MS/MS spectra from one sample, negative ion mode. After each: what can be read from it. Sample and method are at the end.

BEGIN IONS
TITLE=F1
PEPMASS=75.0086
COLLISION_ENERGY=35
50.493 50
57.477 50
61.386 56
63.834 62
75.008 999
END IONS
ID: The ion is C2H3O3-. A better scan would help confirm this. RT = 5.1 min

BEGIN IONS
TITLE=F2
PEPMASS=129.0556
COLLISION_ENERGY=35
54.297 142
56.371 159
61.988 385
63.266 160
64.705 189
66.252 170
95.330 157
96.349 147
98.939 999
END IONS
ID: Tentative composition C6H9O3-. A better scan would help confirm this. Much of the strong signal is not assigned to this ion. RT = 5.1 min

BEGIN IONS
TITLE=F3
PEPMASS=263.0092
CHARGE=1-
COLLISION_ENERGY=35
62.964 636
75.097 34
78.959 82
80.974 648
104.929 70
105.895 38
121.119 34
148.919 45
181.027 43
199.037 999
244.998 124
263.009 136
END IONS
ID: Tentative composition C5H13O8P2-. RT = 5.1 min.
Assigned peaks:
78.959 = O3P-
80.974 = H2O3P-
181.027 = C5H10O5P- (H3O3P lost)
244.998 = C5H11O7P2- (H2O lost)
263.009 = C5H13O8P2- precursor

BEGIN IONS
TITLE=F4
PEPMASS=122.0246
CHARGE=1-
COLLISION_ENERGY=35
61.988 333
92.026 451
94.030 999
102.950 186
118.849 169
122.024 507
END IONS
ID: Tentative composition C6H4NO2-. RT = 5.1 min

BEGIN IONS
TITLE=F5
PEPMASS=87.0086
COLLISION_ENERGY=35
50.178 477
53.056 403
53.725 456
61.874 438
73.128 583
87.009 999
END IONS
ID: Tentative composition C3H3O3-. A better scan would help confirm this. Much of the strong signal is not assigned to this ion. RT = 5.1 min

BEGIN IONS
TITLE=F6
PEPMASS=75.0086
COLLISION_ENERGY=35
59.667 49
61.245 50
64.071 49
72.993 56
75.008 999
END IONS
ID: Tentative composition C2H3O3-. A better scan would help confirm this. RT = 5.2 min

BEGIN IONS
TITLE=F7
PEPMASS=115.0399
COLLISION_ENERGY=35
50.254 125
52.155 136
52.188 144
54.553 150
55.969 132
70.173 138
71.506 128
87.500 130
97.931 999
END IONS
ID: The ion is C5H7O3-. A better scan would help confirm this. Much of the strong signal is not assigned to this ion. The spectrum may be mixed. RT = 5.2 min

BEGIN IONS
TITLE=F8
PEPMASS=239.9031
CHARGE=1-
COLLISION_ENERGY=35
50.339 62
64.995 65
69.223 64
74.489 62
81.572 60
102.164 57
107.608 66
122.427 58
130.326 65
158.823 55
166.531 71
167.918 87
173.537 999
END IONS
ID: Reads as iron adduct ion (FeC3H4O7S-). A better scan would help confirm this. RT = 5.2 min

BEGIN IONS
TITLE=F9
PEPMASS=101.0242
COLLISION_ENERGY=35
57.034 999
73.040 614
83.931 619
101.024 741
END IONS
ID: Tentative composition C4H5O3-. The spectrum may be mixed. RT = 5.2 min

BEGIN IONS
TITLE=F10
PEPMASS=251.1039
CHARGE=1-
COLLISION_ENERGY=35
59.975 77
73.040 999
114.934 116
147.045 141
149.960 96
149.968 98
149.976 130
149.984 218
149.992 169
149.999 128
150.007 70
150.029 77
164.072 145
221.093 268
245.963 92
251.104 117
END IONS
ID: Likely Ser-phe, NC(CO)C(=O)NC(Cc1ccccc1)C(=O)O or a close isomer (C12H16N2O4, [M-H]-). Likely class: Carboxylic acids and derivatives. RT = 5.2 min.
Structure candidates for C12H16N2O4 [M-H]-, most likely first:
Ser-phe, NC(CO)C(=O)NC(Cc1ccccc1)C(=O)O (0.71)
NC(CO)C(=O)NC(C=O)Cc1ccc(O)cc1 (0.08)
something else (0.21)
Assigned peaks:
73.040 = C2H5N2O-
147.045 = C9H7O2-
164.072 = C9H10NO2- (C3H5NO2 lost)
221.093 = C11H13N2O3- (CH2O lost)
251.104 = C12H15N2O4- precursor

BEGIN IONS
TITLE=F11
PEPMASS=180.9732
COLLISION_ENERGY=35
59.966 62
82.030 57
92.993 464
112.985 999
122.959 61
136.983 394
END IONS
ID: Tentatively Trifluoroacetic acid, O=C(O)C(F)(F)F (C2HF3O2, [M-H+HCOONa]-). This ion alone may not settle the call. The spectrum may be mixed. RT = 5.2 min.
Assigned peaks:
112.985 = C2F3O2- (CHNaO2 lost)
136.983 = C2HF3NaO2- (CO2 lost)

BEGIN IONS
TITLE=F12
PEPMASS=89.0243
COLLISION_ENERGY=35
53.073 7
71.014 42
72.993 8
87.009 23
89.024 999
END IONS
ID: Ion C3H5O3-, likely [M-H]- of C3H6O3; structure open. RT = 5.2 min.
Structure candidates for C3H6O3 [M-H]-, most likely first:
Dihydroxyacetone, O=C(CO)CO (0.36)
Lactic acid, CC(O)C(=O)O (0.07)
1,1-dihydroxypropan-2-one, CC(=O)C(O)O (0.05)
something else (0.52)
Assigned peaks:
71.014 = C3H3O2- (H2O lost)
72.993 = C2HO3- (CH4 lost)
89.024 = C3H5O3- precursor

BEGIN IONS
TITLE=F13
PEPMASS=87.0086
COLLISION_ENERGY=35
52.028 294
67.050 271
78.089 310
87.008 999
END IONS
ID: Tentative composition C3H3O3-. May be an in-source fragment. RT = 5.2 min

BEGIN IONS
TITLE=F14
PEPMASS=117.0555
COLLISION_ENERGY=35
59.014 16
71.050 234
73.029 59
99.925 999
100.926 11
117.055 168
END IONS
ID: The ion is C5H9O3-. A better scan would help confirm this. The spectrum may be mixed. RT = 5.2 min

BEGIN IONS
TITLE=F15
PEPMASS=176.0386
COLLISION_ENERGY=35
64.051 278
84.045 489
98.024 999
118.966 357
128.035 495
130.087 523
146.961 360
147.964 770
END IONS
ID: The ion is C6H10NO3S-. A better scan would help confirm this. Much of the strong signal is not assigned to this ion. RT = 5.2 min

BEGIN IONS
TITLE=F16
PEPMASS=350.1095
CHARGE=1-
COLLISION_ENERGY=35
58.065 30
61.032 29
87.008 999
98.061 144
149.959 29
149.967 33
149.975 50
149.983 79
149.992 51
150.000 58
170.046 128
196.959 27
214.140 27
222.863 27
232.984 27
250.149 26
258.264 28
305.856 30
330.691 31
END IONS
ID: Ion C13H20NO10-, likely [M-H]- of C13H21NO10; structure open. A better scan would help confirm this. RT = 5.3 min.
Structure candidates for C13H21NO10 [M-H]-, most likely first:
N-Acetyl-9-O-acetylneuraminic acid, CC(=O)NC1C(O)CC(O)(C(=O)O)OC1C(O)C(O)COC(C)=O (0.35)
7-O-Acetyl-N-acetylneuraminic acid, CC(=O)NC1C(O)CC(O)(C(=O)O)OC1C(OC(C)=O)C(O)CO (0.10)
CC(=O)NC1C(OC(C)=O)CC(O)(C(=O)O)OC1C(O)C(O)CO (0.06)
something else (0.49)
Assigned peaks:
87.008 = C3H3O3-
98.061 = C5H8NO-
170.046 = C7H8NO4-

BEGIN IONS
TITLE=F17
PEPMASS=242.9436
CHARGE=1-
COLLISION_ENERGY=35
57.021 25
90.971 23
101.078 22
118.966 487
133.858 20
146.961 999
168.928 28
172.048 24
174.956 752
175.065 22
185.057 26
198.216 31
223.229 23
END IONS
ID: Likely inorganic or metal-containing ion. RT = 5.3 min

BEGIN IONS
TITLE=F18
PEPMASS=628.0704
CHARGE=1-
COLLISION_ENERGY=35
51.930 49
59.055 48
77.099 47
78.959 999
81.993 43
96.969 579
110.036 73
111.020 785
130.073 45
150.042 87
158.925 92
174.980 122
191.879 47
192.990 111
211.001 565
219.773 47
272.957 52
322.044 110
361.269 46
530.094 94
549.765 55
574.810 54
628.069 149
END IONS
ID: Ion C18H24N5O16P2-, likely [M-H]- of C18H25N5O16P2; structure open. RT = 5.3 min.
Structure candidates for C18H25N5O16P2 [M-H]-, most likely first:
Nc1ccn(C2OC(COP(=O)(O)O)C(OP(=O)(O)OCC3OC(n4ccc(=O)[nH]c4=O)C(O)C3O)C2O)c(=O)n1 (0.27)
Nc1ccn(C2OC(COP(=O)(O)OC3C(COP(=O)(O)O)OC(n4ccc(=O)[nH]c4=O)C3O)C(O)C2O)c(=O)n1 (0.19)
something else (0.54)
Assigned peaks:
78.959 = O3P-
81.993 = C3NO2-
96.969 = H2O4P-
110.036 = C4H4N3O-
111.020 = C4H3N2O2-
150.042 = C5H4N5O-
174.980 = C5H4O5P-
192.990 = C5H6O6P-
211.001 = C5H8O7P-
322.044 = C9H13N3O8P-
628.069 = C18H24N5O16P2- precursor

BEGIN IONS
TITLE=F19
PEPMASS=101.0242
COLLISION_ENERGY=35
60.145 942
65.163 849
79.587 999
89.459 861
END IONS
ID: Tentative composition C4H5O3-. May be an in-source fragment. Much of the strong signal is not assigned to this ion. The spectrum may be mixed. RT = 5.3 min

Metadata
Species: Homo sapiens
MS platform: Thermo Fusion Tribrid Orbitrap
Treatment: before FMT-AID
Clinical group: ulcerative colitis
Material: colon biopsy
Sample: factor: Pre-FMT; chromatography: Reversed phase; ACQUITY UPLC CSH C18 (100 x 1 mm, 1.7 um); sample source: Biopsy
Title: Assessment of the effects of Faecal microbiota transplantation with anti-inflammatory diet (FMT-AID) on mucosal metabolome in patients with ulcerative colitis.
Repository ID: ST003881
